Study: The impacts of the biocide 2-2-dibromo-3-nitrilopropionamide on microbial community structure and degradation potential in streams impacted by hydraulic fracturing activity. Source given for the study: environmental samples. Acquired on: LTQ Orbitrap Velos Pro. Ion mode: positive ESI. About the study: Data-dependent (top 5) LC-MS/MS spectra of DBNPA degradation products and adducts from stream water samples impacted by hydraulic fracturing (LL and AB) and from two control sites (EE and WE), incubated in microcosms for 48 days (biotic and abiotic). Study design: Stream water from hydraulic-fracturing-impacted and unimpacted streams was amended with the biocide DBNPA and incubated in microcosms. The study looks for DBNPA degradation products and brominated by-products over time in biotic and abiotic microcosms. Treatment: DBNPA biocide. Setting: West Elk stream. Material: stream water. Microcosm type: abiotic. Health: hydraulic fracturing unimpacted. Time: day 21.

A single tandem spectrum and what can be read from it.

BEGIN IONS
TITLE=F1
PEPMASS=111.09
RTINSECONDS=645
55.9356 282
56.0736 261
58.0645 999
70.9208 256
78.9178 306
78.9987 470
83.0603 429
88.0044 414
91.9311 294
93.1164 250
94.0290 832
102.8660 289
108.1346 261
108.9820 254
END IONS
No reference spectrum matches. No formula scored well. Fragments with one fitting formula: 83.0603 C4H7N2+, 58.0645 C3H8N+.
